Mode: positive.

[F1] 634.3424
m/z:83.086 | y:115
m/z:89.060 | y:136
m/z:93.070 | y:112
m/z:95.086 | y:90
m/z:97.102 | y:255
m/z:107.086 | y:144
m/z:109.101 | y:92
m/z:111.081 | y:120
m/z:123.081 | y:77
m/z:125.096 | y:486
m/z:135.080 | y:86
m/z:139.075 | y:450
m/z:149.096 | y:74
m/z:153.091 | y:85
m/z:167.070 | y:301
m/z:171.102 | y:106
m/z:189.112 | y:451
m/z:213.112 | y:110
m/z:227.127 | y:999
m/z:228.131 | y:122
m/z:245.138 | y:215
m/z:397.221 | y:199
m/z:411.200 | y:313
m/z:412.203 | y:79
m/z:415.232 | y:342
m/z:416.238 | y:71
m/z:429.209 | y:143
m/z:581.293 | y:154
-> Ion formula probably C30H52NO13+. Confidence 0.69. Eluted at 4.5 min.
Assigned peaks: 83.086 C6H11+ | 89.060 C4H9O2+ | 93.070 C7H9+ | 95.086 C7H11+ | 97.102 C7H13+ | 107.086 C8H11+ | 109.101 C8H13+ | 111.081 C7H11O+ | 123.081 C8H11O+ | 125.096 C8H13O+ | 135.080 C9H11O+ | 139.075 C8H11O2+ | 149.096 C10H13O+ | 153.091 C9H13O2+ | 167.070 C9H11O3+ | 171.102 C9H15O3+ | 189.112 C9H17O4+ | 213.112 C11H17O4+ | 227.127 C12H19O4+ | 245.138 C12H21O5+ | 397.221 C21H33O7+ | 411.200 C21H31O8+ | 415.232 C21H35O8+ | 581.293 C30H45O11+

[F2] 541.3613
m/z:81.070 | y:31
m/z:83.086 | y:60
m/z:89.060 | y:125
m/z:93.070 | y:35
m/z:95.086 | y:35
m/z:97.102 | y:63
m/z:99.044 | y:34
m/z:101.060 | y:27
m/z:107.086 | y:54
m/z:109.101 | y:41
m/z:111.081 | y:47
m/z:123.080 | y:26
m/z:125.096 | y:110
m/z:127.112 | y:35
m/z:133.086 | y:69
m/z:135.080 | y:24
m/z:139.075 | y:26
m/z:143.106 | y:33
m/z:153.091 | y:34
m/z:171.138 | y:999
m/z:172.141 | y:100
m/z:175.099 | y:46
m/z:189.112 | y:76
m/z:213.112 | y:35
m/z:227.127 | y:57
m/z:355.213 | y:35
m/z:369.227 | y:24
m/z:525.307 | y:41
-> By mass alone: 125.096 C8H13O+, 107.086 C8H11+, 97.102 C7H13+, 89.060 C4H9O2+, 83.086 C6H11+. Formula: undetermined. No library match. Eluted at 4.6 min.

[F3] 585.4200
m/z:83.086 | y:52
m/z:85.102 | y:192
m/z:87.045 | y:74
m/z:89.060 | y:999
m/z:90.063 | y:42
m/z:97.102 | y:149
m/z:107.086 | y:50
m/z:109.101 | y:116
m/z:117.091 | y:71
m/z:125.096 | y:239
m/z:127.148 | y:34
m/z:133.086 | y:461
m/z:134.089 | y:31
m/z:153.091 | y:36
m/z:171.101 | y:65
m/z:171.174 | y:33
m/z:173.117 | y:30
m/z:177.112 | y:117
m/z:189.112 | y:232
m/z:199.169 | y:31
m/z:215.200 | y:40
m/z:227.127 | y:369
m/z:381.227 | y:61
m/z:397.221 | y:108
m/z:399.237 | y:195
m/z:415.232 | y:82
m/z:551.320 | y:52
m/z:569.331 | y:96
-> C29H61O11+; most likely C29H60O11 as [M+H]+. No structure assigned. Confidence 0.82. Eluted at 5.1 min.
Assigned peaks: 83.086 C6H11+ | 85.102 C6H13+ | 87.045 C4H7O2+ | 89.060 C4H9O2+ | 97.102 C7H13+ | 107.086 C8H11+ | 109.101 C8H13+ | 117.091 C6H13O2+ | 125.096 C8H13O+ | 171.101 C9H15O3+ | 177.112 C8H17O4+ | 189.112 C9H17O4+ | 215.200 C13H27O2+ | 227.127 C12H19O4+
Candidates for C29H60O11 [M+H]+, with the chance of each: CCCCCCCCCOCCOCCOCCOCCOCCOCCOCCOCCOCCOCCO (0.34) | other (0.66)

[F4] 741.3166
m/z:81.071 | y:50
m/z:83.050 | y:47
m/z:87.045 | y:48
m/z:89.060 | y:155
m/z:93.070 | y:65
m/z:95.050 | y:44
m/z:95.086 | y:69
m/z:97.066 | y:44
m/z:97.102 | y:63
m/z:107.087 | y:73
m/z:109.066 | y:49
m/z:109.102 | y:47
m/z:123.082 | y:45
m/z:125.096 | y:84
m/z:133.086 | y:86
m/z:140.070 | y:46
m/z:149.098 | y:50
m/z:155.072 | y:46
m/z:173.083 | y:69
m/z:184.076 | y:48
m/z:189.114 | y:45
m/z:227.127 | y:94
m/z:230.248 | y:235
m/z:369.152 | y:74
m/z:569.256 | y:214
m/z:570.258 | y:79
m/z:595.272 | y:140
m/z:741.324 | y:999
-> By mass alone: 125.096 C8H13O+, 95.086 C7H11+, 93.070 C7H9+, 89.060 C4H9O2+. Possible markers: 89.060 (polyethylene glycol unit). Formula: undetermined. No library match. Eluted at 4.8 min.

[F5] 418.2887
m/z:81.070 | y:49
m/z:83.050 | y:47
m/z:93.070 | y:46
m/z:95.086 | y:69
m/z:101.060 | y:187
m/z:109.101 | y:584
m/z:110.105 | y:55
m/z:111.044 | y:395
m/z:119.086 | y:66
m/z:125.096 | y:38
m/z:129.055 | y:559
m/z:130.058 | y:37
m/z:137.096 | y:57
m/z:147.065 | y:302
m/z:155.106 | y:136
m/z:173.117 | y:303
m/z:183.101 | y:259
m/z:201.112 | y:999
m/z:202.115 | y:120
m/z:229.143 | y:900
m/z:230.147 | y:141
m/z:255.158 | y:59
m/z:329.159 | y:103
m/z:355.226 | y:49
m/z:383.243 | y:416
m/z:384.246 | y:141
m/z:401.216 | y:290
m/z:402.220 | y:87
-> By mass alone: 137.096 C9H13O+, 129.055 C6H9O3+, 119.086 C9H11+, 111.044 C6H7O2+, 109.101 C8H13+, 101.060 C5H9O2+, 95.086 C7H11+. Formula: undetermined. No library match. Eluted at 4.7 min.

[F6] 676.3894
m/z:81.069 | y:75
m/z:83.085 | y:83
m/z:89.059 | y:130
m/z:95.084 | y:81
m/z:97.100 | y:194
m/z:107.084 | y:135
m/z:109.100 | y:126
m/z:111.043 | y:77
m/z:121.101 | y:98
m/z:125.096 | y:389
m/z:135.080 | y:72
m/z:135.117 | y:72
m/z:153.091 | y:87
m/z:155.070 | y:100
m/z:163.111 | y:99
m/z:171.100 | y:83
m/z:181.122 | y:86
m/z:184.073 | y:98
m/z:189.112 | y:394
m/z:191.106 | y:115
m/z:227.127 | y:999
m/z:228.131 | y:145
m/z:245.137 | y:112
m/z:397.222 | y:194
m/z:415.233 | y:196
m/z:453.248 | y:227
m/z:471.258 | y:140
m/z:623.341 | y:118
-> By mass alone: 135.117 C10H15+, 135.080 C9H11O+, 125.096 C8H13O+, 121.101 C9H13+. Tentative formulas, best first: C33H58NO13+ 0.36. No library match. Eluted at 4.9 min.

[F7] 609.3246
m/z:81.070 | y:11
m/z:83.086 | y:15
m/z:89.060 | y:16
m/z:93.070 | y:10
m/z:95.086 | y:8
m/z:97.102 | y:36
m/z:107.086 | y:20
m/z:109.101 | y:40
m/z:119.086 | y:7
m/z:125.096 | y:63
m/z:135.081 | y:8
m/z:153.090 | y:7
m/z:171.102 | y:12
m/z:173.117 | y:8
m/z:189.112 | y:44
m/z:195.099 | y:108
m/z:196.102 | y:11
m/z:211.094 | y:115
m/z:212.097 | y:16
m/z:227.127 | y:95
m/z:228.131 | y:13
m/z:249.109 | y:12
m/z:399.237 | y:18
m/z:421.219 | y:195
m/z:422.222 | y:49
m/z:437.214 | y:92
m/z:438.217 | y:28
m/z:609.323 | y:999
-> Ion formula probably C30H50NaO11+. Eluted at 5.1 min.
Assigned peaks: 81.070 C6H9+ | 83.086 C6H11+ | 89.060 C4H9O2+ | 93.070 C7H9+ | 95.086 C7H11+ | 97.102 C7H13+ | 107.086 C8H11+ | 109.101 C8H13+ | 125.096 C8H13O+ | 135.081 C9H11O+ | 171.102 C9H15O3+ | 173.117 C9H17O3+ | 189.112 C9H17O4+ | 195.099 C9H16NaO3+ | 211.094 C9H16NaO4+ | 227.127 C12H19O4+ | 249.109 C12H18NaO4+ | 421.219 C21H34NaO7+ | 437.214 C21H34NaO8+ | 609.323 precursor

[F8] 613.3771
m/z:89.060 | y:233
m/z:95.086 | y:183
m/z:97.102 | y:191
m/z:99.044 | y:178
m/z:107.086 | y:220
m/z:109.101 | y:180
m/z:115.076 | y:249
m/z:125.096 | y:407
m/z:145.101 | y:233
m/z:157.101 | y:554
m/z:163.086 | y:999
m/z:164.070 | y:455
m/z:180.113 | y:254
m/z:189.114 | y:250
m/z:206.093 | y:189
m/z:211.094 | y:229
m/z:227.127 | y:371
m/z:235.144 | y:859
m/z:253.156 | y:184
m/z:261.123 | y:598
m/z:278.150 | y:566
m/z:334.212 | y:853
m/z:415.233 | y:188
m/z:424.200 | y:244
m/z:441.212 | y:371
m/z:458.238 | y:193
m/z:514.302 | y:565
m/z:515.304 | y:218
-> By mass alone: 157.101 C12H13+, 145.101 C11H13+, 125.096 C8H13O+, 115.076 C6H11O2+, 109.101 C8H13+, 107.086 C8H11+, 99.044 C5H7O2+, 97.102 C7H13+, 95.086 C7H11+, 89.060 C4H9O2+. Possible markers: 89.060 (polyethylene glycol unit). Formula: undetermined. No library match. Eluted at 4.7 min.

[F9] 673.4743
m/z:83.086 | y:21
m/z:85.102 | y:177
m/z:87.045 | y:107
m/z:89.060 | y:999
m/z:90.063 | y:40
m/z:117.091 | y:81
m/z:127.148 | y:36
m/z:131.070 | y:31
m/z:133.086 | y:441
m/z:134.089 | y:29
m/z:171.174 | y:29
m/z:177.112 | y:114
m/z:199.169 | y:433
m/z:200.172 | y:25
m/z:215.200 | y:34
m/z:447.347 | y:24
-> [M+H]+ of C33H68O13; a weak lead is CCCCCCCCCOCCOCCOCCOCCOCCOCCOCCOCCOCCOCCOCCOCCO or something close to it. Confidence 0.50. Eluted at 5.1 min.
Assigned peaks: 85.102 C6H13+ | 87.045 C4H7O2+ | 89.060 C4H9O2+ | 117.091 C6H13O2+ | 177.112 C8H17O4+ | 199.169 C12H23O2+
Candidates for C33H68O13 [M+H]+, with the chance of each: CCCCCCCCCOCCOCCOCCOCCOCCOCCOCCOCCOCCOCCOCCOCCO (0.41) | other (0.59)

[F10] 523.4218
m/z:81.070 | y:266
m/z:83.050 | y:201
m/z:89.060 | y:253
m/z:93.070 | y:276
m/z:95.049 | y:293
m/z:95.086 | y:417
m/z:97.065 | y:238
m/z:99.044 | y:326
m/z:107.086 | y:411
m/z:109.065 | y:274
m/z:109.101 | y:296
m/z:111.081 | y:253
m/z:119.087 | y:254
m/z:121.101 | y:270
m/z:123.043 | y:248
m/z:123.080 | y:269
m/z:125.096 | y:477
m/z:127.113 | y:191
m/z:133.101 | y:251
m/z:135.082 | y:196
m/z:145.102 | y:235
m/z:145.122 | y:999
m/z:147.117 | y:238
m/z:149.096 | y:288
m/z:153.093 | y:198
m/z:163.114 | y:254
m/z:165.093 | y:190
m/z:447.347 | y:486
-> By mass alone: 149.096 C10H13O+, 147.117 C11H15+, 145.102 C11H13+, 125.096 C8H13O+, 121.101 C9H13+, 111.081 C7H11O+, 109.101 C8H13+, 109.065 C7H9O+, 107.086 C8H11+, 99.044 C5H7O2+, 97.065 C6H9O+, 95.086 C7H11+, 95.049 C6H7O+, 93.070 C7H9+, 89.060 C4H9O2+, 81.070 C6H9+. Possible markers: 89.060 (polyethylene glycol unit). Formula: undetermined. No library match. Eluted at 4.5 min.

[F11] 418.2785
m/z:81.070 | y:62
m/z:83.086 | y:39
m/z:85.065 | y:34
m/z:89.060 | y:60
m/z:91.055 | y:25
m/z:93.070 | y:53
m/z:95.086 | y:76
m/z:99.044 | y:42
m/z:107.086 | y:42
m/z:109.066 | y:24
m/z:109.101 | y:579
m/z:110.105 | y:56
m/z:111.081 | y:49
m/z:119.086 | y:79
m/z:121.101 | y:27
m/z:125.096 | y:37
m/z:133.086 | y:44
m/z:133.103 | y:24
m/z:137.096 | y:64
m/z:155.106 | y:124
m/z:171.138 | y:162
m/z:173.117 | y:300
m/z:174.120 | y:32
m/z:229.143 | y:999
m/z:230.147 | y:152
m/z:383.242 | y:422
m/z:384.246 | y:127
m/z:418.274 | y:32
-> Ion formula probably C21H40NO7+. Eluted at 4.7 min.
Assigned peaks: 81.070 C6H9+ | 89.060 C4H9O2+ | 93.070 C7H9+ | 95.086 C7H11+ | 99.044 C5H7O2+ | 107.086 C8H11+ | 109.101 C8H13+ | 111.081 C7H11O+ | 119.086 C9H11+ | 137.096 C9H13O+ | 155.106 C9H15O2+ | 171.138 C10H19O2+ | 173.117 C9H17O3+ | 229.143 C12H21O4+ | 383.242 C21H35O6+

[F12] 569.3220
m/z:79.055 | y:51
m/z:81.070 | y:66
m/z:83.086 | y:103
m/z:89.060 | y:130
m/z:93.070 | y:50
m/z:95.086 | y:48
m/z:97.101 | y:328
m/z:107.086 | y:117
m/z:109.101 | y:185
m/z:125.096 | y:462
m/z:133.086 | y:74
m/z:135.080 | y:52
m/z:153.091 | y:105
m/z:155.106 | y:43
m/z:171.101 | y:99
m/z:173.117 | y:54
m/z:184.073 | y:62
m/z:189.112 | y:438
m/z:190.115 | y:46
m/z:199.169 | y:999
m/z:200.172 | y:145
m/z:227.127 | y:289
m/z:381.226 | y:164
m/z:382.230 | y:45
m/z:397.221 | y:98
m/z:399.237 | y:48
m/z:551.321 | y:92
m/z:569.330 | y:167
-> By mass alone: 125.096 C8H13O+, 109.101 C8H13+, 107.086 C8H11+, 97.101 C7H13+, 93.070 C7H9+, 89.060 C4H9O2+, 83.086 C6H11+, 81.070 C6H9+, 79.055 C6H7+. Tentative formulas, best first: C32H45N2O7+ 0.29; C30H50O8P+ 0.16. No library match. Eluted at 5.1 min.

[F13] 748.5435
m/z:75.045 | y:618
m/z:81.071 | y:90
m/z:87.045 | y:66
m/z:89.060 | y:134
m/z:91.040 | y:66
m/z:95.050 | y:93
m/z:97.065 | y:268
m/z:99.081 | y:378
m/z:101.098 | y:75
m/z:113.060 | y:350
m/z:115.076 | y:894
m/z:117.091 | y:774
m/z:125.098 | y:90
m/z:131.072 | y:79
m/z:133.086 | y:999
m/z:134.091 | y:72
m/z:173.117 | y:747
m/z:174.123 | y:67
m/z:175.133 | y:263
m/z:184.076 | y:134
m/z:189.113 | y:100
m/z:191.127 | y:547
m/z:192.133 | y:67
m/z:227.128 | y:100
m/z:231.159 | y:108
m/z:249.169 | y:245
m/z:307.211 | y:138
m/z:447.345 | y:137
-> C36H78NO14+; most likely C36H74O14 as [M+NH4]+. No structure assigned. Confidence 0.79. Eluted at 4.4 min.
Assigned peaks: 75.045 C3H7O2+ | 89.060 C4H9O2+ | 97.065 C6H9O+ | 99.081 C6H11O+ | 113.060 C6H9O2+ | 115.076 C6H11O2+ | 117.091 C6H13O2+ | 173.117 C9H17O3+ | 175.133 C9H19O3+ | 184.076 C12H10NO+ | 189.113 C9H17O4+ | 191.127 C9H19O4+ | 227.128 C12H19O4+ | 231.159 C12H23O4+ | 249.169 C12H25O5+ | 307.211 C15H31O6+

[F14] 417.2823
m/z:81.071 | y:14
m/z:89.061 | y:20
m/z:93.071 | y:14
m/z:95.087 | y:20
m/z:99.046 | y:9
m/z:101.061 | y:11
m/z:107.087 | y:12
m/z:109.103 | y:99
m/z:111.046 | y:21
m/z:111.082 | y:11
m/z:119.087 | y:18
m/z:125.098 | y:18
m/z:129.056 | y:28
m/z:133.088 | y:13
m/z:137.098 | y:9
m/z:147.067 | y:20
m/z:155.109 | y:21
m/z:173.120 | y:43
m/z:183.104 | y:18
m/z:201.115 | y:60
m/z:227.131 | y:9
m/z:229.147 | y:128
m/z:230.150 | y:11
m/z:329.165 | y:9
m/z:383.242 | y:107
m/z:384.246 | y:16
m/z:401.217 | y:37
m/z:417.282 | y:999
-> Ion formula C20H42NaO7+; adduct and structure open. This ion alone may not settle the call. Eluted at 4.8 min.

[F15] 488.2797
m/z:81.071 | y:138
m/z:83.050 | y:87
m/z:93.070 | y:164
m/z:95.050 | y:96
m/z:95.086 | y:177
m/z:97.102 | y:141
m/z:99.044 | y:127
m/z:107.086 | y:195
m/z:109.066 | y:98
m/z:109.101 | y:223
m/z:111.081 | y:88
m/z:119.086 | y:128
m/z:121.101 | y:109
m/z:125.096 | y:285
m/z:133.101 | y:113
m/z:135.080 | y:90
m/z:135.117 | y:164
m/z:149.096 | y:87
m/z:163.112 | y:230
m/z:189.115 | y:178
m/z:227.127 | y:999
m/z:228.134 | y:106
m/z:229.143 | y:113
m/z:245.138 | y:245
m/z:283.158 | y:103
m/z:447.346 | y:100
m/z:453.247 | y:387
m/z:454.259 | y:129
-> By mass alone: 149.096 C10H13O+, 135.117 C10H15+, 135.080 C9H11O+, 125.096 C8H13O+, 121.101 C9H13+, 119.086 C9H11+, 111.081 C7H11O+, 109.101 C8H13+, 107.086 C8H11+, 99.044 C5H7O2+, 97.102 C7H13+, 95.086 C7H11+, 95.050 C6H7O+, 93.070 C7H9+. Formula: undetermined. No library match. Eluted at 4.5 min.

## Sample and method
Source given for the study: environmental samples
Instrument: Q Exactive
Study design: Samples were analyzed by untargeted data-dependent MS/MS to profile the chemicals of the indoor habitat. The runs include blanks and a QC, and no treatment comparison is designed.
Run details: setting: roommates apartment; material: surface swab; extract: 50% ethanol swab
Project: MS Human Habitat Group 4
